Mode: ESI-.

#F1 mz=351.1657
m_z: 59.0138 | intensity: 999 | label: C2H3O2-; m_z: 253.0504 | intensity: 542; m_z: 133.0295 | intensity: 204 | label: C8H5O2-; m_z: 333.0073 | intensity: 198; m_z: 191.0560 | intensity: 185 | label: C7H11O6-; m_z: 271.0612 | intensity: 163; m_z: 173.0453 | intensity: 162 | label: C7H9O5-; m_z: 93.0345 | intensity: 112 | label: C6H5O-; m_z: 209.0605 | intensity: 94; m_z: 177.0191 | intensity: 87 | label: C9H5O4-; m_z: 135.0453 | intensity: 65 | label: C8H7O2-; m_z: 215.0556 | intensity: 61; m_z: 254.0535 | intensity: 55; m_z: 96.9600 | intensity: 50; m_z: 225.0551 | intensity: 48; m_z: 167.0497 | intensity: 42 | label: C12H7O-; m_z: 227.0716 | intensity: 42; m_z: 105.0346 | intensity: 41 | label: C7H5O-; m_z: 109.0294 | intensity: 36; m_z: 69.9689 | intensity: 31; m_z: 179.0355 | intensity: 25; m_z: 161.0252 | intensity: 23; m_z: 87.0089 | intensity: 22; m_z: 339.0510 | intensity: 22; m_z: 85.0295 | intensity: 21; m_z: 181.0664 | intensity: 20; m_z: 208.0536 | intensity: 20
Assignment: Tentative composition C15H27O9-. Estimated probability 0.79. Collision energy 27.5.

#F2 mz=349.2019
m_z: 349.2016 | intensity: 999 | label: precursor; m_z: 96.9601 | intensity: 28; m_z: 287.2013 | intensity: 22 | label: C19H27O2- (loss of CH2O3); m_z: 59.0137 | intensity: 13 | label: C2H3O2-; m_z: 285.1853 | intensity: 12; m_z: 71.0138 | intensity: 10 | label: C3H3O2-; m_z: 113.0608 | intensity: 9 | label: C6H9O2-; m_z: 149.0974 | intensity: 6 | label: C10H13O-; m_z: 57.0344 | intensity: 5 | label: C3H5O-; m_z: 205.1597 | intensity: 5 | label: C14H21O-; m_z: 269.0818 | intensity: 5; m_z: 303.1986 | intensity: 5
Assignment: Composition C20H29O5-; not identified further. Estimated probability 0.99. Collision energy 27.5.

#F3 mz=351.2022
m_z: 59.0138 | intensity: 999 | label: C2H3O2-; m_z: 135.0452 | intensity: 360 | label: C8H7O2-; m_z: 179.0349 | intensity: 106 | label: C9H7O4-; m_z: 133.0296 | intensity: 101 | label: C8H5O2-; m_z: 191.0558 | intensity: 70 | label: C7H11O6-; m_z: 151.0398 | intensity: 47 | label: C8H7O3-; m_z: 173.0456 | intensity: 47 | label: C7H9O5-; m_z: 93.0345 | intensity: 42 | label: C6H5O-; m_z: 215.0558 | intensity: 31; m_z: 177.0192 | intensity: 28; m_z: 134.0378 | intensity: 25; m_z: 124.0166 | intensity: 24; m_z: 150.0324 | intensity: 24; m_z: 109.0299 | intensity: 22; m_z: 161.0245 | intensity: 22
Assignment: Tentative composition C16H31O8-. Estimated probability 0.82. Collision energy 27.5.

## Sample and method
Source given for the study: Coffea arabica
Mass spectrometer: Q Exactive
Title: Reference metabolome of Coffea arabica, several tissues, redundant spectra removed
